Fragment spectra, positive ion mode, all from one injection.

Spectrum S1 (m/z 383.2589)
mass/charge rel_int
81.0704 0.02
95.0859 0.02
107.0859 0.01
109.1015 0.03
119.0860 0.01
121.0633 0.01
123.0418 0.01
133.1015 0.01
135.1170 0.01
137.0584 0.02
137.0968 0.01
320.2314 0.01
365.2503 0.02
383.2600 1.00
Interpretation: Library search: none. No formula scored well. By mass alone: 109.1015 C8H13+, 95.0859 C7H11+, 81.0704 C6H9+. Eluted at 9.8 min.

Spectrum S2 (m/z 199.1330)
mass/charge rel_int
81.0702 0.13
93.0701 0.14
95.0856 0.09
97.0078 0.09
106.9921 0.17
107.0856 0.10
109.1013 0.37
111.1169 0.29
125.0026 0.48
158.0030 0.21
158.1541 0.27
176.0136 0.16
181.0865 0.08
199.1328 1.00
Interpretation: Tentative composition C11H19O3+. Confidence 0.79. Eluted at 9.5 min.

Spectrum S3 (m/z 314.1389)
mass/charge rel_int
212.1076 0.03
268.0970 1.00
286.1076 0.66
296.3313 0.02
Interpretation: [M+H]+ of C18H19NO4; best candidate, uncertain: Coumarin 314, CCOC(=O)c1cc2cc3c4c(c2oc1=O)CCCN4CCC3. Class: Coumarins and derivatives. Confidence 0.63. Eluted at 9.6 min.
Candidates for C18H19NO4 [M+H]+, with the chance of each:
  0.63 Coumarin 314, CCOC(=O)c1cc2cc3c4c(c2oc1=O)CCCN4CCC3
  0.37 other

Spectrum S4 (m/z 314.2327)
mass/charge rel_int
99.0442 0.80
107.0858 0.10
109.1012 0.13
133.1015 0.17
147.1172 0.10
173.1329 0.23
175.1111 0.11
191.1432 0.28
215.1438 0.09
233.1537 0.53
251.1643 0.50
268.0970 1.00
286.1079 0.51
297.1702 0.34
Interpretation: Tentative composition C17H32NO4+. Some main peaks are unassigned, so the spectrum may be mixed. Eluted at 7.1 min.

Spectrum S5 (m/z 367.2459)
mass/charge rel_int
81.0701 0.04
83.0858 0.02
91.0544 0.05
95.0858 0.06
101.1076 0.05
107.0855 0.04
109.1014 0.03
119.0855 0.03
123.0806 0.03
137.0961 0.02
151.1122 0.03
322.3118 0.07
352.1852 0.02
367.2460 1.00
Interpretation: Tentative composition C19H36NaO5+. This ion alone may not settle the call. Confidence 0.62. Eluted at 10.0 min.

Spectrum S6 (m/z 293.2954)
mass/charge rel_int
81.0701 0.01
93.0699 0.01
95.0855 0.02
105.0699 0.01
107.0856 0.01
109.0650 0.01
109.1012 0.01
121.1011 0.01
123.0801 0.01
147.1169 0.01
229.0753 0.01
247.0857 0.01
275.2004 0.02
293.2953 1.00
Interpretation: Ion formula C19H37N2+; adduct and structure open. This ion alone may not settle the call. Confidence 0.92. Eluted at 9.7 min.

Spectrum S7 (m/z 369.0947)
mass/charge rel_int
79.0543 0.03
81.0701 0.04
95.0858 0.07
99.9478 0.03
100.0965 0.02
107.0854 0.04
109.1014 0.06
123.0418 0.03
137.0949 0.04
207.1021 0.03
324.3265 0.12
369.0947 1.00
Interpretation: C18H18NaO7+; most likely C18H18O7 as [M+Na]+. No structure assigned. This ion alone may not settle the call. Confidence 0.78. Eluted at 8.9 min.

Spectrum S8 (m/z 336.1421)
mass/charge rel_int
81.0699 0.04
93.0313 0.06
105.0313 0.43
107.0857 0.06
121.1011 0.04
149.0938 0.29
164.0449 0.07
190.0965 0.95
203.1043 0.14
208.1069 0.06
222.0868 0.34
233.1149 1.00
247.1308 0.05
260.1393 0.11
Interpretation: C15H23NNaO6+; most likely C15H23NO6 as [M+Na]+. No structure assigned. Confidence 0.83. Eluted at 9.4 min.

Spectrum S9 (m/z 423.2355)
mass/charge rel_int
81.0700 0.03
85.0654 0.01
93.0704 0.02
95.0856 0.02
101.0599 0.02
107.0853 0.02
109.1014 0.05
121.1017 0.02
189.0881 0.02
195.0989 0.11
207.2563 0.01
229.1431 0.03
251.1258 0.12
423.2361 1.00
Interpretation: Tentative composition C21H36NaO7+. Eluted at 9.4 min.

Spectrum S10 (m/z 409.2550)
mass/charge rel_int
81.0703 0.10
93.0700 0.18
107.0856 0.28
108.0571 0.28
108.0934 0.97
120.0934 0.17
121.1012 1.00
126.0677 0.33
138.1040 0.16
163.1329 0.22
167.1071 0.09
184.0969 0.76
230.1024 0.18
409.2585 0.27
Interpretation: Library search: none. Formula candidates: C18H37N2O8+ (95% of fragment height). By mass alone: 163.1329 C8H19O3+, 121.1012 C9H13+, 107.0856 C8H11+. Eluted at 9.8 min.

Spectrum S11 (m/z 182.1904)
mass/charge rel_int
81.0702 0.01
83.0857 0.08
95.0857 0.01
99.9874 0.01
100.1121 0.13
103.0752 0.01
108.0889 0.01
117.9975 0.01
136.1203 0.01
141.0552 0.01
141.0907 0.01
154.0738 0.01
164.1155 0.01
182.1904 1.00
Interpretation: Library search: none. Formula candidates: C12H24N+ (42% of fragment height). If right, neutral C12H23N, [M+H]+. By mass alone: 100.1121 C6H14N+, 95.0857 C7H11+, 83.0857 C6H11+. Eluted at 7.9 min.

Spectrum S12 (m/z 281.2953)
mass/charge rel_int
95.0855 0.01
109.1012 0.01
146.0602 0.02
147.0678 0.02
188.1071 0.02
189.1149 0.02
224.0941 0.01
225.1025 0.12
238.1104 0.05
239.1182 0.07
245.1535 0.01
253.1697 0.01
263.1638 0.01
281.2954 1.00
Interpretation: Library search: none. No formula scored well. By mass alone: 109.1012 C8H13+, 95.0855 C7H11+. Eluted at 9.2 min.

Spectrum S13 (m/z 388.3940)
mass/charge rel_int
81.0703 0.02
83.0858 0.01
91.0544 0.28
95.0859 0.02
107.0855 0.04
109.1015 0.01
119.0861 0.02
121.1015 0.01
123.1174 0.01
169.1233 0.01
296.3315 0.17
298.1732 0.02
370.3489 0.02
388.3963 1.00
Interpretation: Likely N-Benzyldimethylstearyl ammonium, CCCCCCCCCCCCCCCCCC[N+](C)(C)Cc1ccccc1 or a close isomer (C27H50N, [M]+). Class: Benzene and substituted derivatives. Confidence 0.89. Eluted at 10.3 min.
Candidates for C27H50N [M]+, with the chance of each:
  0.89 N-Benzyldimethylstearyl ammonium, CCCCCCCCCCCCCCCCCC[N+](C)(C)Cc1ccccc1
  0.11 other

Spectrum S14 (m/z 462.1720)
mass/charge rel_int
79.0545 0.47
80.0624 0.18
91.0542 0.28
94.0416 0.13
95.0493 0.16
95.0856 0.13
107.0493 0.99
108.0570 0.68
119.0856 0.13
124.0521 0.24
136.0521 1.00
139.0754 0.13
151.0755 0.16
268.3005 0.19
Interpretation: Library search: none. Formula candidates: C18H28N3O11+ (95% of fragment height). By mass alone: 107.0493 C7H7O+, 91.0542 C7H7+, 79.0545 C6H7+. Commonly read as 91.0542 (benzyl or tropylium), though other structures fit. Eluted at 9.6 min.

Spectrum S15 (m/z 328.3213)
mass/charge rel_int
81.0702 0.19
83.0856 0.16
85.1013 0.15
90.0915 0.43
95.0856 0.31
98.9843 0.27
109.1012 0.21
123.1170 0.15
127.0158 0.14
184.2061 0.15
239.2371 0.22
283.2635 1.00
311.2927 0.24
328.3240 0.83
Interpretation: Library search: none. Formula candidates: C20H42NO2+ (68% of fragment height). If right, neutral C20H41NO2, [M+H]+. Mass differences fit C2H7N to 283.2635. By mass alone: 109.1012 C8H13+, 95.0856 C7H11+, 90.0915 C4H12NO+. Eluted at 10.1 min.

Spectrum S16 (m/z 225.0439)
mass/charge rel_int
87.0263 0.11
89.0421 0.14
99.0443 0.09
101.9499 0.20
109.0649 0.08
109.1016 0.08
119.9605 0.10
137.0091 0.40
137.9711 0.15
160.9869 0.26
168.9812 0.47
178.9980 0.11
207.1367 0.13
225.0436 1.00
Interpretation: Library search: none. No formula scored well. Mass differences fit C4H8 to 168.9812. By mass alone: 109.0649 C7H9O+, 99.0443 C5H7O2+. Eluted at 7.2 min.

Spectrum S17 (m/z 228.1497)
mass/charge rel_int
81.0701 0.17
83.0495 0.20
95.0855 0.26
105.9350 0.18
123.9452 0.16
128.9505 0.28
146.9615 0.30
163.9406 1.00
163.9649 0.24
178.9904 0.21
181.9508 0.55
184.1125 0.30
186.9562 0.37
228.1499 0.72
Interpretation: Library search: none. No formula scored well. By mass alone: 95.0855 C7H11+, 81.0701 C6H9+. Eluted at 7.9 min.

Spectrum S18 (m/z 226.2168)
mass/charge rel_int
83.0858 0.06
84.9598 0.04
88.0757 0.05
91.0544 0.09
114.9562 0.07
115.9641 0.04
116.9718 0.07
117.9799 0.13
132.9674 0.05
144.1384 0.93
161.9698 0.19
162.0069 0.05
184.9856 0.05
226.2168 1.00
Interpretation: C14H28NO+; most likely C14H27NO as [M+H]+. No structure assigned. Confidence 0.81. Eluted at 10.1 min.
Candidates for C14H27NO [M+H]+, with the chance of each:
  0.09 N-cyclohexyloctanamide, CCCCCCCC(=O)NC1CCCCC1
  0.04 N-cyclohexyl-N-methylheptanamide, CCCCCCC(=O)N(C)C1CCCCC1
  0.87 other

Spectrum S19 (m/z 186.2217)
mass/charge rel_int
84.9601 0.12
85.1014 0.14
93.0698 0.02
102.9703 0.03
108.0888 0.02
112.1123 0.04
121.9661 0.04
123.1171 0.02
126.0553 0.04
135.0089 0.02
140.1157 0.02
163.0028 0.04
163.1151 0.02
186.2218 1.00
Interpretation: Ion formula C12H28N+; adduct and structure open. A better scan would help confirm this. Eluted at 9.2 min.

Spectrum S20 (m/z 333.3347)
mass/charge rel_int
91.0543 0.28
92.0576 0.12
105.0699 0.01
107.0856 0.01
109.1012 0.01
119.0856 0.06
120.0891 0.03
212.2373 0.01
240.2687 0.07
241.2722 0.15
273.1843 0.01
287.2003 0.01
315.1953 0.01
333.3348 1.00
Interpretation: [M]+ of C23H42N; a weak lead is Benzyl-dimethyl-tetradecylammonium, CCCCCCCCCCCCCC[N+](C)(C)Cc1ccccc1 or something close to it. Class: Benzene and substituted derivatives. What was isolated is the M+1 isotope of that ion. Confidence 0.67. Eluted at 9.7 min.

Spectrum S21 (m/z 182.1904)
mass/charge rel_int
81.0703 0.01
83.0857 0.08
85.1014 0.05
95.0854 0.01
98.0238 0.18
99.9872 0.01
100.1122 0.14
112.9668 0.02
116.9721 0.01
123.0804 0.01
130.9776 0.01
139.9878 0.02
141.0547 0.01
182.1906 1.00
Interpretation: Ion formula C12H24N+; adduct and structure open. Confidence 0.94. Eluted at 9.7 min.

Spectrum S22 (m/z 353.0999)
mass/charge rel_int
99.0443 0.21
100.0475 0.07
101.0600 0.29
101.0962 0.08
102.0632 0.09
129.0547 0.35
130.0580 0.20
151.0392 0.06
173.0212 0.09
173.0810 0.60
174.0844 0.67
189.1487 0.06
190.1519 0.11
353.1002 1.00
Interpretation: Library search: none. No formula scored well. By mass alone: 173.0810 C8H13O4+, 129.0547 C6H9O3+, 101.0600 C5H9O2+. Eluted at 8.7 min.

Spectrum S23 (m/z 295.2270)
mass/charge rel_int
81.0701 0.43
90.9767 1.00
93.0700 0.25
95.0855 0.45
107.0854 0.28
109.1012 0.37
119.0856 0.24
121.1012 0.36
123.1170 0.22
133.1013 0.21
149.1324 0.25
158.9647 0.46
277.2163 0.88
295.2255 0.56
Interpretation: C18H31O3+; most likely C18H30O3 as [M+H]+. No structure assigned. Confidence 0.80. Eluted at 10.2 min.

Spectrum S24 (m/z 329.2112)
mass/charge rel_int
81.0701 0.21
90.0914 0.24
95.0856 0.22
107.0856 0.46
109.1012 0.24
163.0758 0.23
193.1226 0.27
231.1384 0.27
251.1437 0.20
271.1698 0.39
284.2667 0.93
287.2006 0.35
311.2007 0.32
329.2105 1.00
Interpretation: Ion formula C21H29O3+; adduct and structure open. Confidence 1.00. Eluted at 10.3 min.

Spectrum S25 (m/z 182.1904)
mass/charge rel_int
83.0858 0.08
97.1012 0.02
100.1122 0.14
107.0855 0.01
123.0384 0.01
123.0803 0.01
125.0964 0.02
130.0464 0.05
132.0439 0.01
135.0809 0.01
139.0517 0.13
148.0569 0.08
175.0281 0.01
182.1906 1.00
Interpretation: Ion formula C12H24N+; adduct and structure open. Eluted at 7.1 min.

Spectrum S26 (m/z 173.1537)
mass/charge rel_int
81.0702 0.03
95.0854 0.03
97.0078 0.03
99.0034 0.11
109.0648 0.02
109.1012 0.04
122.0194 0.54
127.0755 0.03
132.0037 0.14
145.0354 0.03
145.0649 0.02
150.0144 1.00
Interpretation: C10H21O2+; most likely C10H20O2 as [M+H]+. No structure assigned. Some main peaks are unassigned, so the spectrum may be mixed. Eluted at 6.9 min.

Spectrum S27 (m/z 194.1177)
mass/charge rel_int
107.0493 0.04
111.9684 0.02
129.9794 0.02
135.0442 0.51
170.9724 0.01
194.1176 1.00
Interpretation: [M]+ of C11H16NO2; a weak lead is (4-carboxyphenyl)methyl-trimethylazanium, C[N+](C)(C)Cc1ccc(C(=O)O)cc1 or something close to it. Confidence 0.52. Eluted at 7.1 min.
Candidates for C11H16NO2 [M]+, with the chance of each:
  0.34 (4-carboxyphenyl)methyl-trimethylazanium, C[N+](C)(C)Cc1ccc(C(=O)O)cc1
  0.06 (3-carboxyphenyl)methyl-trimethylazanium, C[N+](C)(C)Cc1cccc(C(=O)O)c1
  0.60 other

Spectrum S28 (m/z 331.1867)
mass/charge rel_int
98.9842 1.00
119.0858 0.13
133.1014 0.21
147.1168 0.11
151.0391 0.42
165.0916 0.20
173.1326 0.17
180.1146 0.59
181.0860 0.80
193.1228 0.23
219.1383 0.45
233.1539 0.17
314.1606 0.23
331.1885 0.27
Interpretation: C15H27N2O6+; most likely C15H23NO6 as [M+NH4]+. No structure assigned. This ion alone may not settle the call. Confidence 0.78. Eluted at 9.4 min.

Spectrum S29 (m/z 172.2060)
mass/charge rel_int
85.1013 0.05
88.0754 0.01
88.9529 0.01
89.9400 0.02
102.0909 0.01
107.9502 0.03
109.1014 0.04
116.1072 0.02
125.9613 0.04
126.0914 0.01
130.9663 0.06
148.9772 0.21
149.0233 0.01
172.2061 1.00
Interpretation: Tentative composition C11H26N+. Eluted at 7.7 min.

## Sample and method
Source given for the study: environmental samples
Instrument: Q Exactive
Material: aerosol filter extract
Study: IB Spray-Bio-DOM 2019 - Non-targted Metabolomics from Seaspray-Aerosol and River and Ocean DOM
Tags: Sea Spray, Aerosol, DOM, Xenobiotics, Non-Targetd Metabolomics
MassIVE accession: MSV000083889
